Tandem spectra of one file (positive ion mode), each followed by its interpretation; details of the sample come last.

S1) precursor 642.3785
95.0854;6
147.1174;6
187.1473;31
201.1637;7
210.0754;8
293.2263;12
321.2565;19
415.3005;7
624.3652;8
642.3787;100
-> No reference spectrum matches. No formula scored well. Small ions: 95.0854 C7H11+. Retention time: 7.1 min.

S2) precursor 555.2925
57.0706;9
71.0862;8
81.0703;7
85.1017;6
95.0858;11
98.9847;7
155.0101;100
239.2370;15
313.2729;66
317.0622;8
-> Probably LPI 16:0, C25H49O12P, as [M+H-H2O]+. Estimated probability 0.72. Retention time: 7.1 min.
Peak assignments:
- 57.0706 C4H9+
- 71.0862 C5H11+
- 81.0703 C6H9+
- 85.1017 C6H13+
- 95.0858 C7H11+
- 98.9847 H4O4P+
- 155.0101 C3H8O5P+
- 239.2370 C16H31O+
- 313.2729 C19H37O3+
- 317.0622 C9H18O10P+

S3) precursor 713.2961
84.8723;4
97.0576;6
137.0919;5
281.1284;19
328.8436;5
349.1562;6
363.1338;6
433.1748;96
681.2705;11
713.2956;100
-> Best ion formula, uncertain: C42H41N4O7+. Estimated probability 0.67. Retention time: 7.1 min.
Peak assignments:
- 137.0919 C4H13N2O3+
- 281.1284 C17H17N2O2+
- 363.1338 C21H19N2O4+
- 433.1748 C25H25N2O5+
- 681.2705 C41H37N4O6+
- 713.2956 C42H41N4O7+ (precursor)

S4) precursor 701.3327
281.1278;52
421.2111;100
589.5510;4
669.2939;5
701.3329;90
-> Ion C42H45N4O6+, likely [M+H]+ of C42H44N4O6; structure open. Estimated probability 0.89. Retention time: 7.1 min.
Peak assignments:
- 281.1278 C17H17N2O2+
- 421.2111 C25H29N2O4+
- 701.3329 C42H45N4O6+ (precursor)
Structure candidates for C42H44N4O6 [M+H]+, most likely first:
- COC(=O)C1=COC(C)C2Cn3ccc4c5ccccc5nc-4c3C(C3OC(C)C4CN5CCc6c([nH]c7ccccc67)C5CC4C3C(=O)OC)C12, p=0.20
- COC(=O)C1=CN2CCc3c([nH]c4ccccc34)C2CC1C1=COC(C2C(C)OC=C3C(=O)N4CCc5c([nH]c6cc(O)ccc56)C4CC32)CC1C (in silico), p=0.04
- other, p=0.76

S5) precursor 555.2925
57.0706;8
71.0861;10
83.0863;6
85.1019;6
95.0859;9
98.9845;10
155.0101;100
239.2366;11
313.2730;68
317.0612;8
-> Probably LPI 16:0, C25H49O12P, as [M+H-H2O]+. Estimated probability 0.72. Retention time: 7.1 min.
Peak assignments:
- 57.0706 C4H9+
- 71.0861 C5H11+
- 83.0863 C6H11+
- 85.1019 C6H13+
- 95.0859 C7H11+
- 98.9845 H4O4P+
- 155.0101 C3H8O5P+
- 239.2366 C16H31O+
- 313.2730 C19H37O3+

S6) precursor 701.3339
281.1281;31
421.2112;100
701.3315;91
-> Ion C42H45N4O6+, likely [M+H]+ of C42H44N4O6; structure open. A better scan would help confirm this. Estimated probability 0.84. Retention time: 7.1 min.
Peak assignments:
- 281.1281 C17H17N2O2+
- 421.2112 C25H29N2O4+
- 701.3315 C42H45N4O6+ (precursor)
Structure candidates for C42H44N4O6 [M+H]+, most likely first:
- COC(=O)C1=COC(C)C2Cn3ccc4c5ccccc5nc-4c3C(C3OC(C)C4CN5CCc6c([nH]c7ccccc67)C5CC4C3C(=O)OC)C12, p=0.16
- COC(=O)C1=CN2CCc3c([nH]c4ccccc34)C2CC1C1=COC(C2C(C)OC=C3C(=O)N4CCc5c([nH]c6cc(O)ccc56)C4CC32)CC1C (in silico), p=0.03
- other, p=0.81

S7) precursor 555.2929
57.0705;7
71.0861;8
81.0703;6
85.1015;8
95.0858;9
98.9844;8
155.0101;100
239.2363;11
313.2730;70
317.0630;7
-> Probably LPI 16:0, C25H49O12P, as [M+H-H2O]+. Estimated probability 0.72. Retention time: 7.1 min.
Peak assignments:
- 57.0705 C4H9+
- 71.0861 C5H11+
- 81.0703 C6H9+
- 85.1015 C6H13+
- 95.0858 C7H11+
- 98.9844 H4O4P+
- 155.0101 C3H8O5P+
- 239.2363 C16H31O+
- 313.2730 C19H37O3+
- 317.0630 C9H18O10P+

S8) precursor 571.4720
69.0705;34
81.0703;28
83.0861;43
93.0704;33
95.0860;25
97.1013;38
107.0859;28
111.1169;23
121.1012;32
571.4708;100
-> Best ion formula, uncertain: C37H63O4+. Retention time: 7.2 min.
Peak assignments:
- 69.0705 C5H9+
- 81.0703 C6H9+
- 83.0861 C6H11+
- 93.0704 C7H9+
- 95.0860 C7H11+
- 97.1013 C7H13+
- 107.0859 C8H11+
- 111.1169 C8H15+
- 121.1012 C9H13+
- 571.4708 C37H63O4+ (precursor)

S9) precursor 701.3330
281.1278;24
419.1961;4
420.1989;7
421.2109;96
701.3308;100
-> Ion C42H45N4O6+, likely [M+H]+ of C42H44N4O6; structure open. Estimated probability 0.89. Retention time: 7.2 min.
Peak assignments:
- 281.1278 C17H17N2O2+
- 419.1961 C25H27N2O4+
- 421.2109 C25H29N2O4+
- 701.3308 C42H45N4O6+ (precursor)
Structure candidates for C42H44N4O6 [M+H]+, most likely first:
- COC(=O)C1=COC(C)C2Cn3ccc4c5ccccc5nc-4c3C(C3OC(C)C4CN5CCc6c([nH]c7ccccc67)C5CC4C3C(=O)OC)C12, p=0.20
- COC(=O)C1=CN2CCc3c([nH]c4ccccc34)C2CC1C1=COC(C2C(C)OC=C3C(=O)N4CCc5c([nH]c6cc(O)ccc56)C4CC32)CC1C (in silico), p=0.04
- other, p=0.76

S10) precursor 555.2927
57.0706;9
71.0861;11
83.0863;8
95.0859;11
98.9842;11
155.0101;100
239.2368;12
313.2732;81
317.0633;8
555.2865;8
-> Probably LPI 16:0, C25H49O12P, as [M+H-H2O]+. Estimated probability 0.72. Retention time: 7.2 min.
Peak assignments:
- 57.0706 C4H9+
- 71.0861 C5H11+
- 83.0863 C6H11+
- 95.0859 C7H11+
- 98.9842 H4O4P+
- 155.0101 C3H8O5P+
- 239.2368 C16H31O+
- 313.2732 C19H37O3+
- 317.0633 C9H18O10P+
- 555.2865 C25H48O11P+ (precursor)

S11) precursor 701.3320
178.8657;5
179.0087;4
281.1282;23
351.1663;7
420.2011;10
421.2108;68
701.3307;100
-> Ion C42H45N4O6+, likely [M+H]+ of C42H44N4O6; structure open. A better scan would help confirm this. Estimated probability 0.85. Retention time: 7.2 min.
Peak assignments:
- 281.1282 C17H17N2O2+
- 351.1663 C16H23N4O5+
- 421.2108 C25H29N2O4+
- 701.3307 C42H45N4O6+ (precursor)
Structure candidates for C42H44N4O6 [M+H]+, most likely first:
- COC(=O)C1=COC(C)C2Cn3ccc4c5ccccc5nc-4c3C(C3OC(C)C4CN5CCc6c([nH]c7ccccc67)C5CC4C3C(=O)OC)C12, p=0.16
- COC(=O)C1=CN2CCc3c([nH]c4ccccc34)C2CC1C1=COC(C2C(C)OC=C3C(=O)N4CCc5c([nH]c6cc(O)ccc56)C4CC32)CC1C (in silico), p=0.03
- other, p=0.81

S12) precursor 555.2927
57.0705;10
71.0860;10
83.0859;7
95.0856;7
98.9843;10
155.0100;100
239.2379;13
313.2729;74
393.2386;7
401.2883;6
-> Probably LPI 16:0, C25H49O12P, as [M+H-H2O]+. Estimated probability 0.72. Retention time: 7.2 min.
Peak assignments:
- 57.0705 C4H9+
- 71.0860 C5H11+
- 83.0859 C6H11+
- 95.0856 C7H11+
- 98.9843 H4O4P+
- 155.0100 C3H8O5P+
- 313.2729 C19H37O3+
- 393.2386 C19H38O6P+
- 401.2883 C22H41O6+

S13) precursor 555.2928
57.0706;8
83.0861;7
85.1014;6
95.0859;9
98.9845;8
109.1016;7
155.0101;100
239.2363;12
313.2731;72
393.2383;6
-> Probably LPI 16:0, C25H49O12P, as [M+H-H2O]+. Estimated probability 0.72. Retention time: 7.2 min.
Peak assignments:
- 57.0706 C4H9+
- 83.0861 C6H11+
- 85.1014 C6H13+
- 95.0859 C7H11+
- 98.9845 H4O4P+
- 109.1016 C8H13+
- 155.0101 C3H8O5P+
- 239.2363 C16H31O+
- 313.2731 C19H37O3+

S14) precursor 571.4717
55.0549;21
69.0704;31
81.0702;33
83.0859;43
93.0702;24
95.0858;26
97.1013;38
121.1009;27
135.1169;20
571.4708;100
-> Best ion formula, uncertain: C37H63O4+. Retention time: 7.2 min.
Peak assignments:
- 55.0549 C4H7+
- 69.0704 C5H9+
- 81.0702 C6H9+
- 83.0859 C6H11+
- 93.0702 C7H9+
- 95.0858 C7H11+
- 97.1013 C7H13+
- 121.1009 C9H13+
- 135.1169 C10H15+
- 571.4708 C37H63O4+ (precursor)

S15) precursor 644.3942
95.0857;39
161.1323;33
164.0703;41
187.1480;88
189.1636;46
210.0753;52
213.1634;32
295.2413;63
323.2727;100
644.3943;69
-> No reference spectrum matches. Formula candidates: C40H54NO6+ (96% of fragment height). Assuming C40H54NO6+: peaks explained: 323.2727 C24H35+, 295.2413 C22H31+, 213.1634 C16H21+, 210.0753 C10H12NO4+, 189.1636 C14H21+, 187.1480 C14H19+, 164.0703 C9H10NO2+, 161.1323 C12H17+, 95.0857 C7H11+. Retention time: 7.2 min.

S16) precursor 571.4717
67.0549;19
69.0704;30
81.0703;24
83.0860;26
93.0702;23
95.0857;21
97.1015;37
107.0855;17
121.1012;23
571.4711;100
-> Best ion formula, uncertain: C37H63O4+. Retention time: 7.3 min.
Peak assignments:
- 67.0549 C5H7+
- 69.0704 C5H9+
- 81.0703 C6H9+
- 83.0860 C6H11+
- 93.0702 C7H9+
- 95.0857 C7H11+
- 97.1015 C7H13+
- 107.0855 C8H11+
- 121.1012 C9H13+
- 571.4711 C37H63O4+ (precursor)

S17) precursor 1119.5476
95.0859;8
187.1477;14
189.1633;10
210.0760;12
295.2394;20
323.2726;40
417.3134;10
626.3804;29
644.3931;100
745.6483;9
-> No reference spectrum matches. No formula scored well. Retention time: 7.3 min.

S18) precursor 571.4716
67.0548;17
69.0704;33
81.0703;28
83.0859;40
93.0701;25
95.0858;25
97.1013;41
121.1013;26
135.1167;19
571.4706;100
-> Best ion formula, uncertain: C37H63O4+. Retention time: 7.3 min.
Peak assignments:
- 67.0548 C5H7+
- 69.0704 C5H9+
- 81.0703 C6H9+
- 83.0859 C6H11+
- 93.0701 C7H9+
- 95.0858 C7H11+
- 97.1013 C7H13+
- 121.1013 C9H13+
- 135.1167 C10H15+
- 571.4706 C37H63O4+ (precursor)

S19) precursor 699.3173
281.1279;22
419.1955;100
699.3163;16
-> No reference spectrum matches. Formula candidates: C42H43N4O6+ (100% of fragment height). Retention time: 7.3 min.

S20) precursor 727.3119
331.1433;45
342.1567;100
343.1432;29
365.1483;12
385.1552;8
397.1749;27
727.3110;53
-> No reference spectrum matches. Formula candidates: C30H51N2O18+ (81% of fragment height). Assuming C30H51N2O18+: fragment formulas: 397.1749 C22H25N2O5+, 385.1552 C24H21N2O3+, 365.1483 C21H21N2O4+, 343.1432 C22H19N2O2+, 331.1433 C21H19N2O2+. Retention time: 7.3 min.

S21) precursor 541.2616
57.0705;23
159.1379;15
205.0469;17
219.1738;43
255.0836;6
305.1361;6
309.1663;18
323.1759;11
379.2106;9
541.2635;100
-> [M+Na]+ of C25H42O11; a weak lead is C=CC1C(OC2OC(CO)C(O)C(O)C2O)OC=C(C(=O)OC)C1CC(OCCCC)OCCCC or something close to it. Estimated probability 0.62. Retention time: 7.3 min.
Peak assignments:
- 57.0705 C4H9+
- 159.1379 C9H19O2+
- 205.0469 C9H10NaO4+
- 219.1738 C15H23O+
- 255.0836 C10H16NaO6+
- 305.1361 C15H22NaO5+
- 309.1663 C15H26NaO5+
- 379.2106 C21H31O6+
- 541.2635 C25H42NaO11+ (precursor)
Structure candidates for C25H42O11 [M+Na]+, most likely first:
- C=CC1C(OC2OC(CO)C(O)C(O)C2O)OC=C(C(=O)OC)C1CC(OCCCC)OCCCC, p=0.62
- CCCCCCCCOC1CC2C(C(=O)OC)=COC(OC3OC(CO)C(O)C(O)C3O)C2C(C)O1, p=0.03
- other, p=0.35

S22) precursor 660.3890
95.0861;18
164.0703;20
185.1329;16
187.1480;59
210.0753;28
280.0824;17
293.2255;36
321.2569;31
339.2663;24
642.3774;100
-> Best ion formula, uncertain: C40H54NO7+. Estimated probability 0.65. Retention time: 7.3 min.
Peak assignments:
- 95.0861 C7H11+
- 164.0703 C9H10NO2+
- 185.1329 C14H17+
- 187.1480 C14H19+
- 210.0753 C10H12NO4+
- 293.2255 C22H29+
- 321.2569 C24H33+
- 642.3774 C40H52NO6+

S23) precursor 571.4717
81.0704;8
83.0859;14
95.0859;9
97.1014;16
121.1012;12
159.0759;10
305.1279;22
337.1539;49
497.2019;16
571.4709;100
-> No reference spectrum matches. No formula scored well. Small ions: 159.0759 C6H11N2O3+, 121.1012 C9H13+, 97.1014 C7H13+. Retention time: 7.3 min.

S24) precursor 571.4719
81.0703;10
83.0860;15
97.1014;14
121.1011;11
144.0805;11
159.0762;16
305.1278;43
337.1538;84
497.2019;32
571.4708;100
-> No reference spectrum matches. No formula scored well. Small ions: 159.0762 C6H11N2O3+, 144.0805 C10H10N+, 121.1011 C9H13+, 97.1014 C7H13+. Retention time: 7.3 min.

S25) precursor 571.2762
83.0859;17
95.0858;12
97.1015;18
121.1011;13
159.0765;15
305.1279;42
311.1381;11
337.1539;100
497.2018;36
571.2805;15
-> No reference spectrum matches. No formula scored well. Small ions: 159.0765 C6H11N2O3+, 121.1011 C9H13+, 97.1015 C7H13+, 95.0858 C7H11+. Retention time: 7.3 min.

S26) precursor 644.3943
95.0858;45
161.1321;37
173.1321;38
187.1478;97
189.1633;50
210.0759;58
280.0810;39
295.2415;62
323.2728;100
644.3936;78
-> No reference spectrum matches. Formula candidates: C40H54NO6+ (100% of fragment height). Assuming C40H54NO6+: main product ions: 323.2728 C24H35+, 295.2415 C22H31+, 280.0810 C13H14NO6+, 210.0759 C10H12NO4+, 189.1633 C14H21+, 187.1478 C14H19+, 173.1321 C13H17+, 161.1321 C12H17+, 95.0858 C7H11+. Retention time: 7.3 min.

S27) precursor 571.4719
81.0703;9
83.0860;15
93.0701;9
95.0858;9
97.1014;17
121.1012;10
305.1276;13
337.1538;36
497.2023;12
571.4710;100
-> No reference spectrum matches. No formula scored well. Small ions: 121.1012 C9H13+, 97.1014 C7H13+, 95.0858 C7H11+, 93.0701 C7H9+. Retention time: 7.3 min.

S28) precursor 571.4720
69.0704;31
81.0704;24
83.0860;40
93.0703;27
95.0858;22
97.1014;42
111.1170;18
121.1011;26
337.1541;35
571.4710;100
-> Best ion formula, uncertain: C37H63O4+. Retention time: 7.4 min.
Peak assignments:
- 69.0704 C5H9+
- 81.0704 C6H9+
- 83.0860 C6H11+
- 93.0703 C7H9+
- 95.0858 C7H11+
- 97.1014 C7H13+
- 111.1170 C8H15+
- 121.1011 C9H13+
- 571.4710 C37H63O4+ (precursor)

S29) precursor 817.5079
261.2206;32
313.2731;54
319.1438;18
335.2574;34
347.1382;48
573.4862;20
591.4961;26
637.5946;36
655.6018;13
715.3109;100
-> Best ion formula, uncertain: C41H78NaO12S+. Another ion of the same compound would help confirm this. Retention time: 7.4 min.

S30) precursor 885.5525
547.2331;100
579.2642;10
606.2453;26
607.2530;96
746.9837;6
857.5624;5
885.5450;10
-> [M+H]+ of C55H72N4O6; a weak lead is Pheophytin-b, C=Cc1c(C)c2cc3nc(c4c5[nH]c(cc6nc(cc1[nH]2)C(C=O)=C6CC)c(C)c5C(=O)C4C(=O)OC)C(CCC(=O)OCC=C(C)CCCC(C)CCCC(C)CCCC(C)C)C3C or something close to it. Estimated probability 0.66. Retention time: 7.4 min.
Peak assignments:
- 547.2331 C33H31N4O4+
- 606.2453 C35H34N4O6+•
- 607.2530 C35H35N4O6+
- 885.5450 C55H73N4O6+ (precursor)
Structure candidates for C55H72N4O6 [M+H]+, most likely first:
- Pheophytin-b, C=Cc1c(C)c2cc3nc(c4c5[nH]c(cc6nc(cc1[nH]2)C(C=O)=C6CC)c(C)c5C(=O)C4C(=O)OC)C(CCC(=O)OCC=C(C)CCCC(C)CCCC(C)CCCC(C)C)C3C, p=0.66
- other, p=0.34

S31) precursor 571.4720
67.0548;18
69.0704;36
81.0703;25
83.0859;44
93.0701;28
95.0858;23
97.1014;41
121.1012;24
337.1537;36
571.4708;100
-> Best ion formula, uncertain: C37H63O4+. This spectrum alone may not be enough to confirm it. Estimated probability 0.50. Retention time: 7.4 min.
Peak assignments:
- 67.0548 C5H7+
- 69.0704 C5H9+
- 81.0703 C6H9+
- 83.0859 C6H11+
- 93.0701 C7H9+
- 95.0858 C7H11+
- 97.1014 C7H13+
- 121.1012 C9H13+
- 571.4708 C37H63O4+ (precursor)

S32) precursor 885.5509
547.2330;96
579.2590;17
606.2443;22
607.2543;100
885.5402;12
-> [M+H]+ of C55H72N4O6; a weak lead is Pheophytin-b, C=Cc1c(C)c2cc3nc(c4c5[nH]c(cc6nc(cc1[nH]2)C(C=O)=C6CC)c(C)c5C(=O)C4C(=O)OC)C(CCC(=O)OCC=C(C)CCCC(C)CCCC(C)CCCC(C)C)C3C or something close to it. Class: Tetrapyrroles and derivatives. Estimated probability 0.66. Retention time: 7.4 min.
Peak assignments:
- 547.2330 C33H31N4O4+
- 579.2590 C34H35N4O5+
- 607.2543 C35H35N4O6+
Structure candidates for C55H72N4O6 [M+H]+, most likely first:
- Pheophytin-b, C=Cc1c(C)c2cc3nc(c4c5[nH]c(cc6nc(cc1[nH]2)C(C=O)=C6CC)c(C)c5C(=O)C4C(=O)OC)C(CCC(=O)OCC=C(C)CCCC(C)CCCC(C)CCCC(C)C)C3C, p=0.66
- other, p=0.34

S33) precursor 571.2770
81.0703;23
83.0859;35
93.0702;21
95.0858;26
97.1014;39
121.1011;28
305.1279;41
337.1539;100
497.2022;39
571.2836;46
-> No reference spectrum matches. No formula scored well. Small ions: 121.1011 C9H13+, 97.1014 C7H13+, 95.0858 C7H11+, 93.0702 C7H9+. Retention time: 7.4 min.

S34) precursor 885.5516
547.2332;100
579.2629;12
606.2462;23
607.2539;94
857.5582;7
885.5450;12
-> [M+H]+ of C55H72N4O6; a weak lead is Pheophytin-b, C=Cc1c(C)c2cc3nc(c4c5[nH]c(cc6nc(cc1[nH]2)C(C=O)=C6CC)c(C)c5C(=O)C4C(=O)OC)C(CCC(=O)OCC=C(C)CCCC(C)CCCC(C)CCCC(C)C)C3C or something close to it. Class: Tetrapyrroles and derivatives. Estimated probability 0.67. Retention time: 7.4 min.
Peak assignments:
- 547.2332 C33H31N4O4+
- 606.2462 C35H34N4O6+•
- 607.2539 C35H35N4O6+
- 857.5582 C54H73N4O5+
- 885.5450 C55H73N4O6+ (precursor)
Structure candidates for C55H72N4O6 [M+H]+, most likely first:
- Pheophytin-b, C=Cc1c(C)c2cc3nc(c4c5[nH]c(cc6nc(cc1[nH]2)C(C=O)=C6CC)c(C)c5C(=O)C4C(=O)OC)C(CCC(=O)OCC=C(C)CCCC(C)CCCC(C)CCCC(C)C)C3C, p=0.67
- other, p=0.33

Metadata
Sample origin: Phyla scaberrima
MS platform: Orbitrap Fusion
Sample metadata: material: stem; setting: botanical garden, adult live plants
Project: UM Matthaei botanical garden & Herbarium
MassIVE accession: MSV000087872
